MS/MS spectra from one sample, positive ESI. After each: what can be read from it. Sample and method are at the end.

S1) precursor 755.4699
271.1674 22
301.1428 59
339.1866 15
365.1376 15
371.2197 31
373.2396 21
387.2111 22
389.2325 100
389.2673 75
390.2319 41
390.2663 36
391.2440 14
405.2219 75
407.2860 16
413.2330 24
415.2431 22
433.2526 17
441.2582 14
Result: Tentative formulas, best first: C37H72O13P+, score 0.16. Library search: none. Observed at 374 s.

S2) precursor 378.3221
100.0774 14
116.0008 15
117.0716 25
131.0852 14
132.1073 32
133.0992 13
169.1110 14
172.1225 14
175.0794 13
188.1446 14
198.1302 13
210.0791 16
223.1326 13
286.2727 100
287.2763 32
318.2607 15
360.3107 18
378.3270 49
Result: Neutral losses: H2O to 360.3107. Small ions: 131.0852 C10H11+. No confident formula. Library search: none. Observed at 303 s.

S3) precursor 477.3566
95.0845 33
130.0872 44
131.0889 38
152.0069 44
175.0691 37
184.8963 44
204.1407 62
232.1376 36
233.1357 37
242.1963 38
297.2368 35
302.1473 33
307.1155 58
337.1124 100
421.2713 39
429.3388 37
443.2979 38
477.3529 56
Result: Small ions: 130.0872 C6H12NO2+. No confident formula. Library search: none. Observed at 564 s.

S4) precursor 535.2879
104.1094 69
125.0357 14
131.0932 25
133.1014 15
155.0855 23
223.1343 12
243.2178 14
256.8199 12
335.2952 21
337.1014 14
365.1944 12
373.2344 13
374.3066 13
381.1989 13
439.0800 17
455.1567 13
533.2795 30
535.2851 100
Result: Neutral losses: C6H10O5 to 373.2344. Small ions: 155.0855 C12H11+, 133.1014 C10H13+. No confident formula. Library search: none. Observed at 347 s.

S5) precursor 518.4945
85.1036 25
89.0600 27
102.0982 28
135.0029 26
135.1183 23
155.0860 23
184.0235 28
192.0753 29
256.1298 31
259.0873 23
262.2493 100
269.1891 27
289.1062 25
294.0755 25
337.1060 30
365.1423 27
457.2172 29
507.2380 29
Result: Small ions: 155.0860 C12H11+, 89.0600 C4H9O2+. No confident formula. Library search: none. Observed at 633 s.

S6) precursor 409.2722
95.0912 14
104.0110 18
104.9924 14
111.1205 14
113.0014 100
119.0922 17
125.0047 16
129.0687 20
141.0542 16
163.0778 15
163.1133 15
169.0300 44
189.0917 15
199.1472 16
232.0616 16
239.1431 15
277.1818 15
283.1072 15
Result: No confident formula. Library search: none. Observed at 528 s.

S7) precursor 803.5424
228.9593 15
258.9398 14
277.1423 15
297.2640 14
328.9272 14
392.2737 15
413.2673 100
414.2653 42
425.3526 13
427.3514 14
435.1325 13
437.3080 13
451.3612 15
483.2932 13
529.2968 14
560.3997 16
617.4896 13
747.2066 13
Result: Ion formula probably C48H76NaO8+. Observed at 542 s.

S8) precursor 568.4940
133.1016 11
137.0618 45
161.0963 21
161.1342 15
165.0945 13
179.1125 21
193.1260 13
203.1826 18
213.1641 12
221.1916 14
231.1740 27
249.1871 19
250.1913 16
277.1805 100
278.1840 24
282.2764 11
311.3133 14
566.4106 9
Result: Small ions: 133.1016 C10H13+. No confident formula. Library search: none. Observed at 654 s.

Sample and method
Sample origin: Porites
Instrument: maXis
Study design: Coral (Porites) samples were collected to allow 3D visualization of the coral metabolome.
Material: coral tissue
Study: 3D Coral Metabolomics
MassIVE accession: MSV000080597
